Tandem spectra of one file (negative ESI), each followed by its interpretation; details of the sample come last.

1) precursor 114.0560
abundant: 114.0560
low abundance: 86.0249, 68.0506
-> The ion is C5H8NO2-. Likely class: Carboxylic acids and derivatives. Confidence 1.00. It comes off at 836 s. Energy setting: 40.
Annotated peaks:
m/z 68.0506 C4H6N-
m/z 86.0249 C3H4NO2-
m/z 114.0560 C5H8NO2- (precursor)

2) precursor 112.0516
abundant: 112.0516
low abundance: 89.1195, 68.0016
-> C4H6N3O-; most likely C4H7N3O as [M-H]-. No structure assigned. This scan alone may not settle the call. Confidence 0.88. It comes off at 836 s. Energy setting: 40.
Annotated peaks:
m/z 68.0016 C2N2O-•
m/z 112.0516 C4H6N3O- (precursor)

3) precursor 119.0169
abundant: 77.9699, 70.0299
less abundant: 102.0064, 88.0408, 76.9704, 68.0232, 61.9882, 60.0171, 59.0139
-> Tentative composition C4H7O2S-. The call may need more than this one scan. Some main peaks are unassigned, so the spectrum may be mixed. It comes off at 837 s. Energy setting: 40.

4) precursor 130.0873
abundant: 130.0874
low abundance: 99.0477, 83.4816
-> Tentative composition C6H12NO2-. This scan alone may not settle the call. It comes off at 839 s. Energy setting: 40.

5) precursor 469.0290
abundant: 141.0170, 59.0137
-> Reads as salt cluster ion (C12H18O12Na5-). Confidence 0.92. It comes off at 839 s. Energy setting: 40.

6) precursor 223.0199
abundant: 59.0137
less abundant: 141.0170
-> Reads as salt cluster ion (C6H9O6Na2-). Confidence 0.97. It comes off at 840 s. Energy setting: 40.

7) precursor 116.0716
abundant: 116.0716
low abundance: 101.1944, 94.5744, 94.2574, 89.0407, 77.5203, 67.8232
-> The ion is C5H10NO2-. This scan alone may not settle the call. It comes off at 844 s. Energy setting: 40.

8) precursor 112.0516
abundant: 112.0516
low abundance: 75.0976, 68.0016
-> C4H6N3O-; most likely C4H7N3O as [M-H]-. No structure assigned. Confidence 0.94. It comes off at 847 s. Energy setting: 40.
Annotated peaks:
m/z 68.0016 C2N2O-•
m/z 112.0516 C4H6N3O- (precursor)

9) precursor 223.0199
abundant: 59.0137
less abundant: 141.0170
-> Reads as salt cluster ion (C6H9O6Na2-). Confidence 0.97. It comes off at 852 s. Energy setting: 40.

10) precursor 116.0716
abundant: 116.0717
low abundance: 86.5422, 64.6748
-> Tentative composition C5H10NO2-. This scan alone may not settle the call. It comes off at 855 s. Energy setting: 40.

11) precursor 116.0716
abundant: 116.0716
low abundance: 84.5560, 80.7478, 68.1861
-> The ion is C5H10NO2-. This scan alone may not settle the call. It comes off at 867 s. Energy setting: 40.

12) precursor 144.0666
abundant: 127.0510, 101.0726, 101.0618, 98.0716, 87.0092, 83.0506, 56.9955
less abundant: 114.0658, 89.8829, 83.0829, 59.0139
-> The ion is C6H10NO3-. Some main peaks are unassigned, so the spectrum may be mixed. The spectrum may be mixed. It comes off at 868 s. Energy setting: 40.

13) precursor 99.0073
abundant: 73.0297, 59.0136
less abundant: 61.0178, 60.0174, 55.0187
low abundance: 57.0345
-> Tentative composition C4H3O3-. Some main peaks are unassigned, so the spectrum may be mixed. It comes off at 870 s. Energy setting: 40.

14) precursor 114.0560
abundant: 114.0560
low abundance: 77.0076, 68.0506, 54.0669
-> The ion is C5H8NO2-. It comes off at 872 s. Energy setting: 40.

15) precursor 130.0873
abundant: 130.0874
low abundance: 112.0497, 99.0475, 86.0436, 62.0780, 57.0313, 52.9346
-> Tentative composition C6H12NO2-. It comes off at 873 s. Energy setting: 40.

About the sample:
Organism: Mus musculus
Acquired on: Thermo Q Exactive Orbitrap
Genotype: wild type
Material: embryonic stem cell derived eye organoids
Treatment: none (no isotopic labeling)
Strain: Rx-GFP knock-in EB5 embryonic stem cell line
Extract: 80% methanol
Sample: chromatography: HILIC; XBridge BEH Amide (100 x 3.0mm, 3.5um)
Data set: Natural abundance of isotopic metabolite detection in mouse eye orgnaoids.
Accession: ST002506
